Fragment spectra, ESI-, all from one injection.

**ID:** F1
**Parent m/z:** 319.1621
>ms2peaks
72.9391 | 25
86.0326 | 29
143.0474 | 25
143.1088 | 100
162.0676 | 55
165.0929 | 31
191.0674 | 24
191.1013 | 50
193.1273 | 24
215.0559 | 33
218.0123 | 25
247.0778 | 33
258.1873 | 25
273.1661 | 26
Formula: undetermined. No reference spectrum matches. RT = 374 s Collision energy 15.

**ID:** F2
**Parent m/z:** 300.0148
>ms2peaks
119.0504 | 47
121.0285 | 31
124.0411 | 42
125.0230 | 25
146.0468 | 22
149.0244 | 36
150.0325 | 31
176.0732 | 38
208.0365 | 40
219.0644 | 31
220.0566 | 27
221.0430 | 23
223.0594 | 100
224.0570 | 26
Losses from the precursor: SO3 to 220.0566. Formula: undetermined. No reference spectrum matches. RT = 137 s Collision energy 15.

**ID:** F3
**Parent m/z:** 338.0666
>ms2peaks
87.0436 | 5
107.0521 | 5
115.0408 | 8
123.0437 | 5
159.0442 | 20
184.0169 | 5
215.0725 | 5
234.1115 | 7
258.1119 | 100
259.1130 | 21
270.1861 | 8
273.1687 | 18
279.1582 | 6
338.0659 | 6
Losses from the precursor: SO3 to 258.1119. Formula candidates: C10H16N3O8S- (score 0.12, explains 66%). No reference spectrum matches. RT = 325 s Collision energy 15.

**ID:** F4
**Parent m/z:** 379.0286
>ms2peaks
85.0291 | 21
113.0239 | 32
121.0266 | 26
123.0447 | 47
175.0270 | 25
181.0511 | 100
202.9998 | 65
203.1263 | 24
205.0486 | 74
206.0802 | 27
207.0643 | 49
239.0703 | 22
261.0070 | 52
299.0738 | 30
Formula candidates: C10H12N4O10P- (score 0.74, explains 76%). If right, neutral C10H13N4O10P, [M-H]-. Under C10H12N4O10P-: fragment formulas: 121.0266 C2H5N2O4-, 113.0239 C5H5O3-, 85.0291 C4H5O2-. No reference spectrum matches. RT = 137 s Collision energy 15.

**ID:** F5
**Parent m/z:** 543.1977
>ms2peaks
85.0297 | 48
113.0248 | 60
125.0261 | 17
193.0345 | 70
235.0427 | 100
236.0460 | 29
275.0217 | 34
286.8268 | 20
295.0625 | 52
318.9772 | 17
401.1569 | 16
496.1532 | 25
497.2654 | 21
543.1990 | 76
Formula: undetermined. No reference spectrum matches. RT = 419 s Collision energy 15.

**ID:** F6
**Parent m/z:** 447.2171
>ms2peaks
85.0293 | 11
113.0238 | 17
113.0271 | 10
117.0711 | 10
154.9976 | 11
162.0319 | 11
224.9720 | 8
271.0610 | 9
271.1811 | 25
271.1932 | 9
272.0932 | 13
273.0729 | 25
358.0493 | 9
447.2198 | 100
Formula candidates: C20H35N2O7S- (score 0.24, explains 91%). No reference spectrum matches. RT = 173 s Collision energy 15.

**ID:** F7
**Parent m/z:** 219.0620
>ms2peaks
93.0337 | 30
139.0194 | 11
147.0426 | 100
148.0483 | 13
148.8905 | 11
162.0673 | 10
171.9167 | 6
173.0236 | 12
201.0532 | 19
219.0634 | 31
C10H12NaO4-; most likely C10H14O4 as [M+Na-2H]-. No structure assigned. Another ion of the same compound would help confirm this. Confidence 0.82. RT = 226 s Collision energy 15.
Peaks:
  219.0634: C10H12NaO4- precursor
  201.0532: C10H10NaO3- (H2O lost)
  173.0236: C8H6NaO3- (C2H6O lost)
  147.0426: C7H8NaO2- (C3H4O2 lost)

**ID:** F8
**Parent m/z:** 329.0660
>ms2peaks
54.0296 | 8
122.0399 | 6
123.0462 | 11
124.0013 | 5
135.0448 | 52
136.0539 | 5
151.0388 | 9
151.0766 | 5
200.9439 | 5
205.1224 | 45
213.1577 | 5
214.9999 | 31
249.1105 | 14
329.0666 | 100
Ion formula probably C17H13O7-. Confidence 0.59. RT = 319 s Collision energy 15.
Possible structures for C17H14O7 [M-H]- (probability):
  0.14 Cc1ccc(OC(=O)Oc2ccc(C)cc2C(=O)O)c(C(=O)O)c1
  0.07 Cc1cccc(C(=O)OC(=O)OC(=O)c2cccc(C)c2O)c1O
  0.79 not listed
Peaks:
  329.0666: C17H13O7- precursor
  151.0388: C8H7O3-
  135.0448: C8H7O2-
  123.0462: C7H7O2-

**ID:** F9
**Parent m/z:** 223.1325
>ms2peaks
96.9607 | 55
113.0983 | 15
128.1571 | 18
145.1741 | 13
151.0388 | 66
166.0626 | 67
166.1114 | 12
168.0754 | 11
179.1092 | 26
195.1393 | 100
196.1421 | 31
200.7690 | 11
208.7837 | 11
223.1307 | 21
C13H19O3-; most likely C13H20O3 as [M-H]-. No structure assigned. A better scan would help confirm this. Confidence 0.92. RT = 447 s Collision energy 15.
Peaks:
  195.1393: C12H19O2- (CO lost)
  179.1092: C11H15O2- (C2H4O lost)
  151.0388: C8H7O3- (C5H12 lost)
  113.0983: C7H13O-

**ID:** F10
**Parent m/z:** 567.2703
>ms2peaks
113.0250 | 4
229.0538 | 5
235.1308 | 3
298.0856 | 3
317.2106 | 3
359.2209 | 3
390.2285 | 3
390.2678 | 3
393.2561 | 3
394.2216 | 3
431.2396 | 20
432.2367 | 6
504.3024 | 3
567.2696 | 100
Formula: undetermined. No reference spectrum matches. RT = 402 s Collision energy 15.

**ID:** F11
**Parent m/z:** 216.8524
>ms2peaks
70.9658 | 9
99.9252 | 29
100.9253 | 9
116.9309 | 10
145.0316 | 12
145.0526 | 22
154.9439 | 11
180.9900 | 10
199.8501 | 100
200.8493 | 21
Likely inorganic or metal-containing ion. Confidence 0.80. The spectrum may be mixed. RT = 493 s Collision energy 15.

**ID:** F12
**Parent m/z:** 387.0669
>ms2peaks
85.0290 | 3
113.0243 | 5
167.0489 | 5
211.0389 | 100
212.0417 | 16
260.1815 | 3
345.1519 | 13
Formula candidates: C14H15N2O11- (score 0.19, explains 78%); C18H15N2O6S- (score 0.09, explains 78%). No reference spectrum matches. RT = 304 s Collision energy 15.

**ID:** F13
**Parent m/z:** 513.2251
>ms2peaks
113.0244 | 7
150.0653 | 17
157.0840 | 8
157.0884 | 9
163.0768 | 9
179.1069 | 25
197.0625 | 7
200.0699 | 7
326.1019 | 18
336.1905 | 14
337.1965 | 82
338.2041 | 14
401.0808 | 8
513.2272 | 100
Losses from the precursor: C6H8O6 to 337.1965. Formula: undetermined. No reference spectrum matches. RT = 321 s Collision energy 15.

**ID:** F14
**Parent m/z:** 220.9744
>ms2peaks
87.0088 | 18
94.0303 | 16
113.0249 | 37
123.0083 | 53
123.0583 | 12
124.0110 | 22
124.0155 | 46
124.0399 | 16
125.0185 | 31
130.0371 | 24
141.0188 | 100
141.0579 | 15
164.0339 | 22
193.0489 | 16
Losses from the precursor: SO3 to 141.0188. Formula candidates: C6H5O7S- (score 0.56, explains 40%). If right, neutral C6H6O7S, [M-H]-. Under C6H5O7S-: fragments: 141.0188 C6H5O4-, 113.0249 C5H5O3-, 87.0088 C3H3O3-. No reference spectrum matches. RT = 120 s Collision energy 15.

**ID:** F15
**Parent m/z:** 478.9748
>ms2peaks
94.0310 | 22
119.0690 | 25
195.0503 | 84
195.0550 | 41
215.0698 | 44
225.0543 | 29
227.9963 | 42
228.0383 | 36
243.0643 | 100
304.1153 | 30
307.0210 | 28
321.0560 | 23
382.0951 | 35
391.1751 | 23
Formula: undetermined. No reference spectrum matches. RT = 115 s Collision energy 15.

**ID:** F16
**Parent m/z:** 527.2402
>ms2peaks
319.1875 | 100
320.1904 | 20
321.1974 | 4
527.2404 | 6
Formula candidates: C28H35N2O8- (score 0.49, explains 100%); C25H39N2O8S- (score 0.10, explains 100%). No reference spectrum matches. RT = 275 s Collision energy 15.

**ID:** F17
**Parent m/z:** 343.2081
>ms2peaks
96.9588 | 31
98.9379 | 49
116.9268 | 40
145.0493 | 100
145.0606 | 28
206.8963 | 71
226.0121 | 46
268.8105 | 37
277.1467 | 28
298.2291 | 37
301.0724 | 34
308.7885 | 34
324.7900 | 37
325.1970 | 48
Losses from the precursor: H2O to 325.1970. Formula: undetermined. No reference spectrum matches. RT = 474 s Collision energy 15.

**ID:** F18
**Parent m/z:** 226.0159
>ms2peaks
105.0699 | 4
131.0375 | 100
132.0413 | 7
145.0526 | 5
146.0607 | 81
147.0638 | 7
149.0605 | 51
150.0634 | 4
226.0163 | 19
C9H8NO4S-; most likely C9H9NO4S as [M-H]-. No structure assigned. Confidence 0.77. RT = 229 s Collision energy 15.
Possible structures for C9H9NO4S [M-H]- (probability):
  0.08 Cn1ccc2cc(OS(=O)(=O)O)ccc21 (in silico)
  0.04 Cn1cc(OS(=O)(=O)O)c2ccccc21 (in silico)
  0.88 not listed
Peaks:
  226.0163: C9H8NO4S- precursor
  146.0607: C9H8NO- (SO3 lost)

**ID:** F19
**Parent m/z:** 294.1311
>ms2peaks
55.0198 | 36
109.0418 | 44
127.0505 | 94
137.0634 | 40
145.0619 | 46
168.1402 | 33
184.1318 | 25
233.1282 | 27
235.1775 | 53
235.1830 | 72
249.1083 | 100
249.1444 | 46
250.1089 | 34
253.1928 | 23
Losses from the precursor: CH3NO to 249.1083. Formula: undetermined. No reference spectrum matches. RT = 411 s Collision energy 15.

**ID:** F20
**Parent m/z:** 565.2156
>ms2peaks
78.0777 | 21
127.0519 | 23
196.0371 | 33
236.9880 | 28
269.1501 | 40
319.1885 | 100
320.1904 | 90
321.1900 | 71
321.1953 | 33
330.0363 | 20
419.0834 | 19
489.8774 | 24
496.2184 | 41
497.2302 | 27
Formula: undetermined. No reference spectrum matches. RT = 280 s Collision energy 15.

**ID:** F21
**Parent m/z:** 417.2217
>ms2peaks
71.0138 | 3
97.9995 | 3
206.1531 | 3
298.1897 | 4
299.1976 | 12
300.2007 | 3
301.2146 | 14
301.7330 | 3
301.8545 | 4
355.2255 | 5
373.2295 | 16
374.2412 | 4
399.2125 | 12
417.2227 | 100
Losses from the precursor: H2O to 399.2125. Formula: undetermined. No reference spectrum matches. RT = 473 s Collision energy 15.

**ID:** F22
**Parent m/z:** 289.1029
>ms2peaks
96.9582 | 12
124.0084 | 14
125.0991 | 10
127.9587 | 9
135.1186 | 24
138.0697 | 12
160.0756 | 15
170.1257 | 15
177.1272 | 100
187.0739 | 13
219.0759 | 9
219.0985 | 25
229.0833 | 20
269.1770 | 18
Losses from the precursor: C2H4O2 to 229.0833. Formula candidates: C13H22O3PS- (score 0.17, explains 52%). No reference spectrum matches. RT = 378 s Collision energy 15.

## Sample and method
MS platform: Waters SYNAPT G2-S
